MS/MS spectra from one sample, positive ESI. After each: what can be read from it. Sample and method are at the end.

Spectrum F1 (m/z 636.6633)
x=97.1011 y=2; x=268.3002 y=100 [C18H38N+]; x=269.3033 y=3; x=286.3107 y=17 [C18H40NO+]; x=296.3315 y=6 [C20H42N+]; x=368.3892 y=32 [C24H50NO+]; x=618.6548 y=58 [C42H84NO+]; x=619.6585 y=5
Best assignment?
Tentatively N-[(2S,3R)-3-hydroxyoctadecan-2-yl]tetracosanamide, CCCCCCCCCCCCCCCCCCCCCCCC(=O)NC(C)C(O)CCCCCCCCCCCCCCC or a related isomer (C42H85NO2, [M+H]+). tR 4019 s.
Possible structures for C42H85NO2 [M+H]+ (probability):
- 53% N-[(2S,3R)-3-hydroxyoctadecan-2-yl]tetracosanamide, CCCCCCCCCCCCCCCCCCCCCCCC(=O)NC(C)C(O)CCCCCCCCCCCCCCC
- 5% N-(1-hydroxyoctadecan-2-yl)tetracosanamide, CCCCCCCCCCCCCCCCCCCCCCCC(=O)NC(CO)CCCCCCCCCCCCCCCC
- 42% none of these

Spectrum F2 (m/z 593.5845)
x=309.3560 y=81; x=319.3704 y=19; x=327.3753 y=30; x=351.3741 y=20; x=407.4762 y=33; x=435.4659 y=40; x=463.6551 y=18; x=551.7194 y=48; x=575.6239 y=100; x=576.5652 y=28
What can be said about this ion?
Ion formula probably C39H77O3+. A better scan would help confirm this. tR 4024 s.

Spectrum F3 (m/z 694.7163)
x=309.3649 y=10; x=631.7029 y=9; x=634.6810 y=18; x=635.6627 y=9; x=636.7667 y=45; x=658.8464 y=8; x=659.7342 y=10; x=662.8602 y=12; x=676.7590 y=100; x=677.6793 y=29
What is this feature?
Likely inorganic or metal-containing ion. tR 4028 s.

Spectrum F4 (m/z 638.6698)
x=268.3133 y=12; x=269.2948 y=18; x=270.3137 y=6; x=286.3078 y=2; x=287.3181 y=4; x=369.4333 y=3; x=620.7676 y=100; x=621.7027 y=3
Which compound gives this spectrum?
Ion formula probably C42H86NO2+. The selected precursor is its M+2 isotope peak. tR 4031 s.

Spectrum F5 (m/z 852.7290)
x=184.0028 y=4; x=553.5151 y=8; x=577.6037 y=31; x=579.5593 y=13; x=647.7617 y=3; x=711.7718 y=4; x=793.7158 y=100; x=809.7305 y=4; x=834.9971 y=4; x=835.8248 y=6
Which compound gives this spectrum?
Ion formula probably C51H98NO8+. A better scan would help confirm this. tR 4033 s.

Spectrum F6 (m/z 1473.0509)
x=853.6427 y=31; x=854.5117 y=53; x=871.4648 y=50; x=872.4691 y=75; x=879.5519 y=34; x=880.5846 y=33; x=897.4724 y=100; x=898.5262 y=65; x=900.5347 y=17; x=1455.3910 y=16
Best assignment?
Ion formula probably C81H152NO17P2+. Some main peaks are unassigned, so the spectrum may be mixed. tR 4035 s.

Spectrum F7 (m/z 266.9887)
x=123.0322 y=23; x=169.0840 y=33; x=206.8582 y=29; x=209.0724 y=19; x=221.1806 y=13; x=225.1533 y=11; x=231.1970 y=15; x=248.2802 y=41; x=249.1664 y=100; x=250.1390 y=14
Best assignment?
Likely inorganic or metal-containing ion. A better scan would help confirm this. tR 4048 s.

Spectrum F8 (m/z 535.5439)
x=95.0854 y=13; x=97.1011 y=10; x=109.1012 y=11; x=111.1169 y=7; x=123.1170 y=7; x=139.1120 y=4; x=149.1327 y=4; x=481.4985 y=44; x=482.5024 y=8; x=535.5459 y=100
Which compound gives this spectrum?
Likely inorganic or metal-containing ion. A better scan would help confirm this. tR 4050 s.

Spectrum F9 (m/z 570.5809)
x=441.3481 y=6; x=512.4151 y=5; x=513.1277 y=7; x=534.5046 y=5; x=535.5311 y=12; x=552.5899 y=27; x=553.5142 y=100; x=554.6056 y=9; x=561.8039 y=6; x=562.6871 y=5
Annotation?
Ion formula probably C36H76NO3+. A better scan would help confirm this. tR 4052 s.

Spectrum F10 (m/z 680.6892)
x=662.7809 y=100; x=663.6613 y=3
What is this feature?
The ion is C44H90NO3+. A better scan would help confirm this. Some main peaks are unassigned, so the spectrum may be mixed. tR 4060 s.

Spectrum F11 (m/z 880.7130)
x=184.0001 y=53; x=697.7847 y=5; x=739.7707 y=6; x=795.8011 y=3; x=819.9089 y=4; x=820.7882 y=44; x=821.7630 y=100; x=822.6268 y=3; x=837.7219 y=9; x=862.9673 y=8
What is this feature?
Ion formula probably C50H100NNaO7P+. Another ion of the same compound would help confirm this. Some main peaks are unassigned, so the spectrum may be mixed. tR 4061 s.

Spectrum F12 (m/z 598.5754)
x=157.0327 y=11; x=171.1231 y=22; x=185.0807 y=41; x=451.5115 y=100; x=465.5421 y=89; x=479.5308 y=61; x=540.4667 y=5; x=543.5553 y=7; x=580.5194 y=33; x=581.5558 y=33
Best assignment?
The ion is C37H76NO4+. tR 4065 s.

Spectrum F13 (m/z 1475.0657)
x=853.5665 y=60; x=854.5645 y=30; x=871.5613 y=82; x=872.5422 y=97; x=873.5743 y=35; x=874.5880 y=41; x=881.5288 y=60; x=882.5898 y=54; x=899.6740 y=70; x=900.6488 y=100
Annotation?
Ion formula probably C81H154NO17P2+. Some main peaks are unassigned, so the spectrum may be mixed. tR 4074 s.

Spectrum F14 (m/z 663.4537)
x=439.2037 y=12 [C26H32O4P+]; x=495.2661 y=100 [C30H40O4P+]; x=551.3286 y=72 [C34H48O4P+]; x=607.3912 y=22 [C38H56O4P+]; x=663.4558 y=2 [C42H64O4P+ (precursor)]
Which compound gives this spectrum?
[M+H]+ of C42H63O4P; probably Tris(2,4-di-tert-butylphenyl)phosphate, CC(C)(C)c1ccc(OP(=O)(Oc2ccc(C(C)(C)C)cc2C(C)(C)C)Oc2ccc(C(C)(C)C)cc2C(C)(C)C)c(C(C)(C)C)c1 or a near isomer. Class: Organic phosphoric acids and derivatives. tR 4078 s.
Possible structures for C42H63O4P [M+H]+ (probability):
- 40% Tris(2,4-di-tert-butylphenyl)phosphate, CC(C)(C)c1ccc(OP(=O)(Oc2ccc(C(C)(C)C)cc2C(C)(C)C)Oc2ccc(C(C)(C)C)cc2C(C)(C)C)c(C(C)(C)C)c1
- 4% tris(3,5-ditert-butylphenyl) phosphate, CC(C)(C)c1cc(OP(=O)(Oc2cc(C(C)(C)C)cc(C(C)(C)C)c2)Oc2cc(C(C)(C)C)cc(C(C)(C)C)c2)cc(C(C)(C)C)c1
- 56% none of these

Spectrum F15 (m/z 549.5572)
x=95.0855 y=4 [C7H11+]; x=97.1011 y=4 [C7H13+]; x=109.1013 y=4 [C8H13+]; x=111.1169 y=3 [C8H15+]; x=123.1170 y=3 [C9H15+]; x=139.1121 y=2 [C9H15O+]; x=153.1276 y=2 [C10H17O+]; x=475.4873 y=2 [C33H63O+]; x=495.5142 y=29 [C33H67O2+]; x=549.5615 y=100 [C37H73O2+ (precursor)]
Which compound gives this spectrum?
Ion formula probably C37H73O2+. tR 4098 s.

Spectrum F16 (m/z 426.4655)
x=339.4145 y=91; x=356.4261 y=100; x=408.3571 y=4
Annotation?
The ion is C28H60NO+. A better scan would help confirm this. tR 4104 s.

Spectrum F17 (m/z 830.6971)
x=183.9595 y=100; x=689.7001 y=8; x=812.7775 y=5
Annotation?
Ion formula probably C48H97NO7P+. A better scan would help confirm this. Some main peaks are unassigned, so the spectrum may be mixed. tR 4105 s.

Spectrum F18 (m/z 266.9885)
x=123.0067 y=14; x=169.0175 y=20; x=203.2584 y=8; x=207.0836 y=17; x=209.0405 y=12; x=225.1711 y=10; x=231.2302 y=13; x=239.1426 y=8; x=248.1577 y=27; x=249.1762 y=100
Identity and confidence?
Likely inorganic or metal-containing ion. A better scan would help confirm this. tR 4107 s.

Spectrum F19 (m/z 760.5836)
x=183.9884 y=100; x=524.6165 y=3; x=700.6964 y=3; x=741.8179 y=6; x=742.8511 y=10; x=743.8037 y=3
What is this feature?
Ion formula probably C42H83NO8P+. A better scan would help confirm this. tR 4109 s.

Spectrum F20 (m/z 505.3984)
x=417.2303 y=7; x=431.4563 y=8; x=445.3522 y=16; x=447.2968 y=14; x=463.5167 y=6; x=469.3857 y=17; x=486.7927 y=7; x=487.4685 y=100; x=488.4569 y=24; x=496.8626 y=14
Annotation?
Ion formula probably C30H53N2O4+. A better scan would help confirm this. tR 4111 s.

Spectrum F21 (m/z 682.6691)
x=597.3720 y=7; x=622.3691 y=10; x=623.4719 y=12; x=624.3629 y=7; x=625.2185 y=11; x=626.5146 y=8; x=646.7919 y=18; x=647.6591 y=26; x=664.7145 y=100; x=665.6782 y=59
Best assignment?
Ion formula probably C43H88NO4+. tR 4114 s.

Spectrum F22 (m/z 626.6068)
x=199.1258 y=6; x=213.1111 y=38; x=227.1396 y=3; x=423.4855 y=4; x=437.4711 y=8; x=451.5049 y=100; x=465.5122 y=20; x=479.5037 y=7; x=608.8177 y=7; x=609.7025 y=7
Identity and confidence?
Ion formula probably C39H80NO4+. A better scan would help confirm this. tR 4129 s.

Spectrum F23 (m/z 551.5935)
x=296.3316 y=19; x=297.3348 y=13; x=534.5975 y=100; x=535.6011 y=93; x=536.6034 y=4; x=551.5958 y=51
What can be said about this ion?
Likely inorganic or metal-containing ion. tR 4132 s.

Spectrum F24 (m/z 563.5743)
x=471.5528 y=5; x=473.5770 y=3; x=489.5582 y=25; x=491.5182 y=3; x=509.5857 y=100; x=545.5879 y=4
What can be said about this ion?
Likely inorganic or metal-containing ion. A better scan would help confirm this. tR 4134 s.

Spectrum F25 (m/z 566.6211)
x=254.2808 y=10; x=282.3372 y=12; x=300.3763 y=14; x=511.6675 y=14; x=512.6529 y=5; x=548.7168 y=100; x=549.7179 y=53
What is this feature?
Ion formula probably C38H80NO+. A better scan would help confirm this. tR 4136 s.

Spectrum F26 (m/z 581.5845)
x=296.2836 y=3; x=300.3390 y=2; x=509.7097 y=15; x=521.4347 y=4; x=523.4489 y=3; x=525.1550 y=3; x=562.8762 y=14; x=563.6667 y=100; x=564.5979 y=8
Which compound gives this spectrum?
Likely inorganic or metal-containing ion. tR 4138 s.

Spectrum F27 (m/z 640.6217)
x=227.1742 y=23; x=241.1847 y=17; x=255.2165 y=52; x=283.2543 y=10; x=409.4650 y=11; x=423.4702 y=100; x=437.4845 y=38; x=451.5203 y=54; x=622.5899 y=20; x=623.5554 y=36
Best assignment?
Ion formula probably C40H82NO4+. A better scan would help confirm this. Some main peaks are unassigned, so the spectrum may be mixed. tR 4153 s.

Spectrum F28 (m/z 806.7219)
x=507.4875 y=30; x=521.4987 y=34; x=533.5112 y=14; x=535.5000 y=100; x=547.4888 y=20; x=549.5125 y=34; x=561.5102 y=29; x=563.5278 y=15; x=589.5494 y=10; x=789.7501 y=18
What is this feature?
The ion is C50H96NO6+. A better scan would help confirm this. tR 4158 s.

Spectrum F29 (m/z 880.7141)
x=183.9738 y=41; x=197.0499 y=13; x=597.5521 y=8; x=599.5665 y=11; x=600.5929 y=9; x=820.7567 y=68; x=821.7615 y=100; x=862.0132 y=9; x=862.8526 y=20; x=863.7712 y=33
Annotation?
Ion formula probably C52H99NO7P+. A better scan would help confirm this. Some main peaks are unassigned, so the spectrum may be mixed. tR 4164 s.

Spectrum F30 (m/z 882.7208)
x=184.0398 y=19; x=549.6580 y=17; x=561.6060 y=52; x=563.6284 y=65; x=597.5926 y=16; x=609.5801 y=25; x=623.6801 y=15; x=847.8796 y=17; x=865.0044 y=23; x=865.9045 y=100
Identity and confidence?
Ion formula probably C52H99NO7P+. The selected precursor is its M+2 isotope peak. tR 4168 s.

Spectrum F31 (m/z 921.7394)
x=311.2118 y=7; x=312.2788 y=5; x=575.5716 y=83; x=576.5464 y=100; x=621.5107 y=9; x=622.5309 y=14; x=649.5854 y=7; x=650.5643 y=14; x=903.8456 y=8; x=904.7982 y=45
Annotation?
Ion formula probably C54H102N2O7P+. Another ion of the same compound would help confirm this. tR 4168 s.

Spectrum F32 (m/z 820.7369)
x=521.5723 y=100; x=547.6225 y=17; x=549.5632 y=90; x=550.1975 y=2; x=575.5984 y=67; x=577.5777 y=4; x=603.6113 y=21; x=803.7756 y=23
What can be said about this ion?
The ion is C51H98NO6+. A better scan would help confirm this. tR 4179 s.

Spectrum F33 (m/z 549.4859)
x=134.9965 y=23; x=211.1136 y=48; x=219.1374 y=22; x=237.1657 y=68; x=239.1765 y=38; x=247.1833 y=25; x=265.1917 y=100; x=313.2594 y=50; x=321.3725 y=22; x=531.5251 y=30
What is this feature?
The ion is C35H65O4+. A better scan would help confirm this. tR 4183 s.

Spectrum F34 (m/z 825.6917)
x=95.0854 y=27 [C7H11+]; x=109.1012 y=20 [C8H13+]; x=121.1013 y=16 [C9H13+]; x=135.1170 y=15 [C10H15+]; x=521.4571 y=32 [C33H61O4+]; x=547.4726 y=23; x=549.4881 y=38; x=571.4697 y=16 [C35H64NaO4+]; x=575.5039 y=25; x=825.6945 y=100 [C51H94NaO6+ (precursor)]
Best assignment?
Ion C51H94NaO6+, likely [M+Na]+ of C51H94O6; structure open. tR 4187 s.

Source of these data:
Organism: Homo sapiens
Mass spectrometer: LTQ Orbitrap Velos
Time: 24 hours
Treatment: MERS-CoV expressing RFP infection
Method: lipidomics, positive mode
Material: Calu-3 2B4 cells
Data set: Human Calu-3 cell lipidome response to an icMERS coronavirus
